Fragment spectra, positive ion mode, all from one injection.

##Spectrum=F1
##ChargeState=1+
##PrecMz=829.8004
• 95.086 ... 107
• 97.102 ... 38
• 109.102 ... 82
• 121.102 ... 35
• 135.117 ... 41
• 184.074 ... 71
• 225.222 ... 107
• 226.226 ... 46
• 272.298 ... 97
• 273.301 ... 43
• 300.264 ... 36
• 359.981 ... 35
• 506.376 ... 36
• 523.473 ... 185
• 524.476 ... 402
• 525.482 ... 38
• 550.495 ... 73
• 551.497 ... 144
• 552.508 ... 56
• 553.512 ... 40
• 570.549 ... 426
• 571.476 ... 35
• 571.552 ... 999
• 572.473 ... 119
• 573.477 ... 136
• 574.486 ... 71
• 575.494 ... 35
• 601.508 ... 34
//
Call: By mass alone: 109.102 C8H13+, 95.086 C7H11+. No confident formula. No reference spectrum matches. RT 27.9 min.

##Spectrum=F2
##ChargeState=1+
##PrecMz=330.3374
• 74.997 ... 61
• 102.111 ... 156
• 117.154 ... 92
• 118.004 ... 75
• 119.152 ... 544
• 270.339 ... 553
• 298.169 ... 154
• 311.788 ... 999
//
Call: Tentative composition C20H44NO2+. Much of the strong signal is not assigned to this ion. RT 27.9 min.

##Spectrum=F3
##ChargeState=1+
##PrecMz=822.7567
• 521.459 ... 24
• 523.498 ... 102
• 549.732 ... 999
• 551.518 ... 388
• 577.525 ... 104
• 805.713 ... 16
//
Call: Ion formula C51H100NO6+; adduct and structure open. RT 27.9 min.

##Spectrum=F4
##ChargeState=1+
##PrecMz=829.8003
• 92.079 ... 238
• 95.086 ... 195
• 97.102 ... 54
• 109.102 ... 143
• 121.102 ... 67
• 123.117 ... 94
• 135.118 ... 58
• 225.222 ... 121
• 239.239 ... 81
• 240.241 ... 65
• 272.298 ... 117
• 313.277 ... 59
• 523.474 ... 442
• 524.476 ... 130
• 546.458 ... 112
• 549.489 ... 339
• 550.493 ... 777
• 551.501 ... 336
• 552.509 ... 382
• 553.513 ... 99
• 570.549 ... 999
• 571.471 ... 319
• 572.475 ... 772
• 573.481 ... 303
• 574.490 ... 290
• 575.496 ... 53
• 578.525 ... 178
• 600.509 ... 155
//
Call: By mass alone: 135.118 C10H15+, 123.117 C9H15+, 121.102 C9H13+, 109.102 C8H13+, 97.102 C7H13+, 95.086 C7H11+. No confident formula. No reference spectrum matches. RT 27.9 min.

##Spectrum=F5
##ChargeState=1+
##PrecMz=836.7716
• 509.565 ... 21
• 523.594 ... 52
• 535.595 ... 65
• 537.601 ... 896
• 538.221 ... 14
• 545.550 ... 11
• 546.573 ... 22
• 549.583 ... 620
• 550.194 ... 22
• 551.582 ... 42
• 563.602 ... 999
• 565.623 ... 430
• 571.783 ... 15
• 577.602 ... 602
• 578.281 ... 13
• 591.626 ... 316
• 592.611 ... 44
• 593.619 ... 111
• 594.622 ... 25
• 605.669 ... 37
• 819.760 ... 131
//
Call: Ion formula C52H102NO6+; adduct and structure open. A better scan would help confirm this. RT 28.0 min.

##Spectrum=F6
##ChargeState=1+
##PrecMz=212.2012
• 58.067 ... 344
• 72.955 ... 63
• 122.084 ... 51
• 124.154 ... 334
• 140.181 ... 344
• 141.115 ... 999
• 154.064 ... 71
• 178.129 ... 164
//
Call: Tentative composition C13H26NO+. Much of the strong signal is not assigned to this ion. RT 28.0 min.

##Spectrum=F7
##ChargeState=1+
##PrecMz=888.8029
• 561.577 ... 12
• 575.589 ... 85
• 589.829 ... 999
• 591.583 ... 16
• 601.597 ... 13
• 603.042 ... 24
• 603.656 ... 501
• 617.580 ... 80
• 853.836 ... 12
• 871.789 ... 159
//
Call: Tentative composition C56H106NO6+. Much of the strong signal is not assigned to this ion. RT 28.0 min.

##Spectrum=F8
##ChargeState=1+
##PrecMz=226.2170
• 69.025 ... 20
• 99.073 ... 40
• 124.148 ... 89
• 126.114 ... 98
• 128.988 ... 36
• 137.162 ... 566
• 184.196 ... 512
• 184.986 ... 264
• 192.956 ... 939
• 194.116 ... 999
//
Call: Tentative composition C14H28NO+. A better scan would help confirm this. Much of the strong signal is not assigned to this ion. RT 28.0 min.

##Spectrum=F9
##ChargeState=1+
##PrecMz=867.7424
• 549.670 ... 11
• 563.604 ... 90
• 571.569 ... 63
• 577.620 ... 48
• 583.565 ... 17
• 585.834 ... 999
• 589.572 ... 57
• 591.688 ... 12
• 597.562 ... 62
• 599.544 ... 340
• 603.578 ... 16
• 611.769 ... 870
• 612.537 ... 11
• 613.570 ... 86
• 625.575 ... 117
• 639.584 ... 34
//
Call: Ion formula C54H100NaO6+; adduct and structure open. A better scan would help confirm this. Much of the strong signal is not assigned to this ion. RT 28.0 min.

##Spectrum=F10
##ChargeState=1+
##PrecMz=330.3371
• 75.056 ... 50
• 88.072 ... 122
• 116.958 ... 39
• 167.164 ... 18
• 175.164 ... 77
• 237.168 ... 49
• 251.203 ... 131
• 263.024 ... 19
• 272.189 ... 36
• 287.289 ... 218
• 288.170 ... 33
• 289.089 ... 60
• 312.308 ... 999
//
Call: Tentative composition C20H44NO2+. Much of the strong signal is not assigned to this ion. RT 28.0 min.

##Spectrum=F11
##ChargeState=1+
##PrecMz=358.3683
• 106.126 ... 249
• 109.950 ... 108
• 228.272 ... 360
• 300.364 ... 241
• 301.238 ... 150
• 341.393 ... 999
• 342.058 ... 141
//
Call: Tentative composition C22H48NO2+. RT 28.0 min.

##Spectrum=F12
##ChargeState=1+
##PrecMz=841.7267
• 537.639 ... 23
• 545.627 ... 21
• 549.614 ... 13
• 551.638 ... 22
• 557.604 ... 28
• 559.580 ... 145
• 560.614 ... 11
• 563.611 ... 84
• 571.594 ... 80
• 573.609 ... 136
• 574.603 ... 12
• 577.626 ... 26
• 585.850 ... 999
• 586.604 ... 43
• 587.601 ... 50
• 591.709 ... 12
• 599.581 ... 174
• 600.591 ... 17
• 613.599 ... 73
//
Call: Ion formula C52H98NaO6+; adduct and structure open. A better scan would help confirm this. Much of the strong signal is not assigned to this ion. RT 28.1 min.

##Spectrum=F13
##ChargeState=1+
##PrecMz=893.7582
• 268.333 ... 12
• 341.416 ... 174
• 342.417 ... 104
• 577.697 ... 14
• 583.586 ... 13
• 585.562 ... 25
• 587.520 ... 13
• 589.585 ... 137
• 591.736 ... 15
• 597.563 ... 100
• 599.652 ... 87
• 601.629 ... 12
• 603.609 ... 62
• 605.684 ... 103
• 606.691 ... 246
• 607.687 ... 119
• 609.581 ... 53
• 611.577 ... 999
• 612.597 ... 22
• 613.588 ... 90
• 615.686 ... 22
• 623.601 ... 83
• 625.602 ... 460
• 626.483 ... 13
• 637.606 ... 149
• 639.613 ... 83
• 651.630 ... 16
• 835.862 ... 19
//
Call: Tentative composition C56H102NaO6+. A better scan would help confirm this. RT 28.1 min.

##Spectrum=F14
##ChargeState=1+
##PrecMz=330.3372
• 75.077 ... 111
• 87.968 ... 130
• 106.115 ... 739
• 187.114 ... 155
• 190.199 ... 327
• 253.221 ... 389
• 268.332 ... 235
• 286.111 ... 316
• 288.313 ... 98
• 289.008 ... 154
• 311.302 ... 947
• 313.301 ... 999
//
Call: Tentative composition C20H44NO2+. Much of the strong signal is not assigned to this ion. RT 28.2 min.

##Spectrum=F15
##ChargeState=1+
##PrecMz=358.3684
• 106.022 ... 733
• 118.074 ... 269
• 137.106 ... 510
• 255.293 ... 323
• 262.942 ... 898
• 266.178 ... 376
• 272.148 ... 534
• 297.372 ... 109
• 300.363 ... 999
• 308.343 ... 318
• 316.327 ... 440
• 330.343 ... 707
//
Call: Ion formula C22H48NO2+; adduct and structure open. Much of the strong signal is not assigned to this ion. RT 28.2 min.

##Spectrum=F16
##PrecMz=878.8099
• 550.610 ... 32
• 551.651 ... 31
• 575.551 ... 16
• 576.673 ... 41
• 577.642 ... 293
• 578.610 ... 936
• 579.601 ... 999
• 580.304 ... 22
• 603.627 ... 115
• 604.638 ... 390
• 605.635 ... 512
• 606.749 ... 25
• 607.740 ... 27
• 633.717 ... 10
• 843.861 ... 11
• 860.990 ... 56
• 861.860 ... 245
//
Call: Tentative composition C55H106NO6+. What was isolated is the M+2 isotope of that ion. RT 28.2 min.

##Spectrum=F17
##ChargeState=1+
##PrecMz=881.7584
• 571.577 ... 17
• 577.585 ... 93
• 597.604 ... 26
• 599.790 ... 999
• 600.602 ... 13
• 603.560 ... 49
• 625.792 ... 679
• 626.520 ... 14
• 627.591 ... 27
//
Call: Ion formula C55H102NaO6+; adduct and structure open. A better scan would help confirm this. Much of the strong signal is not assigned to this ion. RT 28.2 min.

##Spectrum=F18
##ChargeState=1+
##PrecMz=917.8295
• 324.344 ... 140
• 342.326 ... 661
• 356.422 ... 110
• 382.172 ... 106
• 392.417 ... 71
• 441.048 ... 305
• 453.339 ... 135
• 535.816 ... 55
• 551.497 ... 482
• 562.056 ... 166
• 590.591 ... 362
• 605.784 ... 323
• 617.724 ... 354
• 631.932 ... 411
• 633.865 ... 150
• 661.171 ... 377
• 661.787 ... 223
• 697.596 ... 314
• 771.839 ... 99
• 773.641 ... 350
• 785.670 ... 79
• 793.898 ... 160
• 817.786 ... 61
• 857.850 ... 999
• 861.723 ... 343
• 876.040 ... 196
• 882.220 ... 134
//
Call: Tentative composition C57H109N2O6+. Another ion of the same compound would help confirm this. RT 28.2 min.

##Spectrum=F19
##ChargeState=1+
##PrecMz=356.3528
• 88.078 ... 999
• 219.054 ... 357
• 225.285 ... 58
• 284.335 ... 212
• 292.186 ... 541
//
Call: Tentative composition C22H46NO2+. Much of the strong signal is not assigned to this ion. RT 28.3 min.

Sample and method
Source: Homo sapiens
Mass spectrometer: LTQ Orbitrap Velos
Sample: treatment: viral protein M plasmid; strain: HEK293T; time: 48 h; material: cells
Project: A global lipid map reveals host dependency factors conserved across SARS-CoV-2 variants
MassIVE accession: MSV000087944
